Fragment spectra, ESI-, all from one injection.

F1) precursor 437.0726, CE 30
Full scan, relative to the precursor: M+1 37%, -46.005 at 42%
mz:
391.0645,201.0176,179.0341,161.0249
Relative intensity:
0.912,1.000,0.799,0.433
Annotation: Best ion formula, uncertain: C17H18NaO12-. Another ion of the same compound would help confirm this. RT = 127 s.
Peak formulas, by exact mass: m/z 391.0645 C16H16NaO10- (CH2O2 lost); m/z 179.0341 C9H7O4-; m/z 161.0249 C9H5O3-

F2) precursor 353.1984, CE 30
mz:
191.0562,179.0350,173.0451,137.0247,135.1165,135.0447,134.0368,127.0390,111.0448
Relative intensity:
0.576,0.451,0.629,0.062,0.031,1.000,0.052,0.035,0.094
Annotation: Ranked ion formulas (unconfirmed): C19H29O6- (86% of fragment height). Assuming C19H29O6-: peaks explained: 191.0562 C7H11O6-, 179.0350 C9H7O4-, 173.0451 C7H9O5-, 137.0247 C7H5O3-, 135.0447 C8H7O2-, 111.0448 C6H7O2-. The spectrum may be mixed. RT = 136 s

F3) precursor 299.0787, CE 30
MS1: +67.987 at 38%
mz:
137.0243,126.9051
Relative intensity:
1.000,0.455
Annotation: Ion C13H15O8-, likely [M-H]- of C13H16O8; structure open. A better scan would help confirm this. RT = 140 s.
Peak formulas, by exact mass: m/z 137.0243 C7H5O3-
Structure candidates for C13H16O8 [M-H]-, most likely first: 0.10 glucosyl salicylate, O=C(OC1OC(CO)C(O)C(O)C1O)c1ccccc1O; 0.03 O=C(O)c1cccc(OC2OC(CO)C(O)C(O)C2O)c1; 0.03 1-(4-Hydroxybenzoyl)glucose, O=C(OC1OC(CO)C(O)C(O)C1O)c1ccc(O)cc1; 0.84 something else

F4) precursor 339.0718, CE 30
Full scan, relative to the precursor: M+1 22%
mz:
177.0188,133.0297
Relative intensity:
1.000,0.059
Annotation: Tentatively Esculin, O=c1ccc2cc(OC3OC(CO)C(O)C(O)C3O)c(O)cc2o1 or a related isomer (C15H16O9, [M-H]-). Likely class: Coumarins and derivatives. RT = 133 s.
Peak formulas, by exact mass: m/z 177.0188 C9H5O4-; m/z 133.0297 C8H5O2-
Structure candidates for C15H16O9 [M-H]-, most likely first: 0.52 Esculin, O=c1ccc2cc(OC3OC(CO)C(O)C(O)C3O)c(O)cc2o1; 0.06 Cichoriin, O=c1ccc2cc(O)c(OC3OC(CO)C(O)C(O)C3O)cc2o1; 0.04 Daphnin, O=c1ccc2ccc(OC3OC(CO)C(O)C(O)C3O)c(O)c2o1; 0.38 something else

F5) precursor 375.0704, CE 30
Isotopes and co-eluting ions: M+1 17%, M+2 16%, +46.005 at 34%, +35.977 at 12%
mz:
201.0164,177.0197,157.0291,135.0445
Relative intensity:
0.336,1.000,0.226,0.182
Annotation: Tentatively Cryptochlorogenic acid, O=C(C=Cc1ccc(O)c(O)c1)OC1C(O)CC(O)(C(=O)O)CC1O (C16H18O9, [M+Na-2H]-). Likely class: Organooxygen compounds. Another ion of the same compound would help confirm this. RT = 133 s.
Peak formulas, by exact mass: m/z 201.0164 C9H6NaO4-; m/z 177.0197 C9H5O4-; m/z 135.0445 C8H7O2-

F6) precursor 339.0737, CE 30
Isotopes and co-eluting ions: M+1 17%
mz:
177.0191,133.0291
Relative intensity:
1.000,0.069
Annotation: Tentatively Esculin, O=c1ccc2cc(OC3OC(CO)C(O)C(O)C3O)c(O)cc2o1 or a related isomer (C15H16O9, [M-H]-). Likely class: Coumarins and derivatives. RT = 127 s.
Peak formulas, by exact mass: m/z 177.0191 C9H5O4-; m/z 133.0291 C8H5O2-
Structure candidates for C15H16O9 [M-H]-, most likely first: 0.52 Esculin, O=c1ccc2cc(OC3OC(CO)C(O)C(O)C3O)c(O)cc2o1; 0.06 Cichoriin, O=c1ccc2cc(O)c(OC3OC(CO)C(O)C(O)C3O)cc2o1; 0.04 Daphnin, O=c1ccc2ccc(OC3OC(CO)C(O)C(O)C3O)c(O)c2o1; 0.38 something else

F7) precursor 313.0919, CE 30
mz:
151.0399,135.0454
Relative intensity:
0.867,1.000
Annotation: Ion C14H17O8-, likely [M-H]- of C14H18O8; structure open. RT = 147 s.
Peak formulas, by exact mass: m/z 151.0399 C8H7O3-; m/z 135.0454 C8H7O2-

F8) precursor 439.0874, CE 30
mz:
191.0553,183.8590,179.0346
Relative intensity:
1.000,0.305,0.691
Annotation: Tentatively O=C(O)c1cc(OC2OCC(O)C(O)C2OC2OCC(O)(CO)C2O)ccc1O or a related isomer (C17H22O12, [M+Na-2H]-). Another ion of the same compound would help confirm this. RT = 142 s.
Peak formulas, by exact mass: m/z 191.0553 C7H11O6-; m/z 179.0346 C9H7O4-

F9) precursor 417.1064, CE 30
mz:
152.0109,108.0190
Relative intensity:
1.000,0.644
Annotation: Tentatively O=C(O)c1cc(OC2OCC(O)C(O)C2OC2OCC(O)(CO)C2O)ccc1O or a related isomer (C17H22O12, [M-H]-). Likely class: Organooxygen compounds. RT = 140 s.
Peak formulas, by exact mass: m/z 152.0109 C7H4O4-•
Structure candidates for C17H22O12 [M-H]-, most likely first: 0.30 O=C(O)c1cc(OC2OCC(O)C(O)C2OC2OCC(O)(CO)C2O)ccc1O; 0.70 something else

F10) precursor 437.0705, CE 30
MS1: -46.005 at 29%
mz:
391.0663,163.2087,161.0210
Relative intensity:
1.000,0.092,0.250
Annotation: The ion is C17H18NaO12-. Another ion of the same compound would help confirm this. RT = 145 s

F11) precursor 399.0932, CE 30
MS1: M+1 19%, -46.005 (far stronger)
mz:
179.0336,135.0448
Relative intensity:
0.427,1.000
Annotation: Best ion formula, uncertain: C17H19O11-. RT = 139 s.
Peak formulas, by exact mass: m/z 135.0448 C8H7O2-

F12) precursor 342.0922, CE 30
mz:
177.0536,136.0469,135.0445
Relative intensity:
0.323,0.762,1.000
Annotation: Best ion formula, uncertain: C17H16N3O3S-. RT = 131 s.
Peak formulas, by exact mass: m/z 177.0536 C8H7N3O2-•; m/z 135.0445 C8H7O2-

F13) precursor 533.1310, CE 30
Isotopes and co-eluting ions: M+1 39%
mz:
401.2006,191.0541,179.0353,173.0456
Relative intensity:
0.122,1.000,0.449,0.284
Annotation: The ion is C25H25O13-. A better scan would help confirm this. Some main peaks are unassigned, so the spectrum may be mixed. RT = 130 s

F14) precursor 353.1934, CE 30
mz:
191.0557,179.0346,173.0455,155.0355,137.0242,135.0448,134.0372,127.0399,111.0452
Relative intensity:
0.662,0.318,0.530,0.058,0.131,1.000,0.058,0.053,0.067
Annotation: Small ions: 127.0399 C6H7O3-, 111.0452 C6H7O2-. The spectrum may be mixed. RT = 130 s

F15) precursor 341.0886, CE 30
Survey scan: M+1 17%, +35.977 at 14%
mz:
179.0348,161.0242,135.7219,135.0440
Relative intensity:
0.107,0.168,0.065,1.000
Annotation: Ion C15H17O9-, likely [M-H]- of C15H18O9; structure open. A better scan would help confirm this. RT = 134 s.
Peak formulas, by exact mass: m/z 179.0348 C9H7O4-; m/z 161.0242 C9H5O3-; m/z 135.0440 C8H7O2-
Structure candidates for C15H18O9 [M-H]-, most likely first: 0.28 Caffeic acid hexoside, O=C(C=Cc1ccc(O)c(O)c1)OC1OC(CO)C(O)C(O)C1O; 0.07 Caffeic acid 3-glucoside, O=C(O)C=Cc1ccc(O)c(OC2OC(CO)C(O)C(O)C2O)c1; 0.03 O=C(O)C=Cc1cc(O)cc(OC2OC(CO)C(O)C(O)C2O)c1; 0.03 Glucocaffeic acid, O=C(O)C=Cc1ccc(OC2OC(CO)C(O)C(O)C2O)c(O)c1; 0.59 something else

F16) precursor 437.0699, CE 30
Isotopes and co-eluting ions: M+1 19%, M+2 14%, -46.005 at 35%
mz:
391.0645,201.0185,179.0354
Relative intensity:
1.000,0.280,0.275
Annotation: The ion is C17H18NaO12-. Another ion of the same compound would help confirm this. RT = 135 s.
Peak formulas, by exact mass: m/z 391.0645 C16H16NaO10- (CH2O2 lost); m/z 179.0354 C9H7O4-

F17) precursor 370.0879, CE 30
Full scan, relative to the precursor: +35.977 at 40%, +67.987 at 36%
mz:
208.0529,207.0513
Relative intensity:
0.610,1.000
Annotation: Best ion formula, uncertain: C18H16N3O4S-. Some main peaks are unassigned, so the spectrum may be mixed. RT = 125 s

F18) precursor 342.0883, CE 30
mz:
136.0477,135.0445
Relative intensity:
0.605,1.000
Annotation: Likely 5'-methylthioadenosine, CSCC1OC(n2cnc3c(N)ncnc32)C(O)C1O or a close isomer (C11H15N5O3S, [M+HCOO]-). A better scan would help confirm this. RT = 142 s.
Peak formulas, by exact mass: m/z 135.0445 C8H7O2-

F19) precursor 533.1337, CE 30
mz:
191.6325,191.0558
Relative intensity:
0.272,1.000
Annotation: Ion C25H25O13-, likely [M-H]- of C25H26O13; structure open. A better scan would help confirm this. RT = 134 s.
Peak formulas, by exact mass: m/z 191.0558 C7H11O6-

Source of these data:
Organism or sample type: Ipomoea batatas
Instrument: Shimadzu LCMS-9030
Run details: method: reversed-phase C18, negative mode, Shimadzu LCMS-9030 qTOF; material: leaves; strain: Jane; extract: 80% methanol; chromatography: Reversed phase; Shim pack Velox C18 (100 x 2.1 mm, 2.7 um)
Data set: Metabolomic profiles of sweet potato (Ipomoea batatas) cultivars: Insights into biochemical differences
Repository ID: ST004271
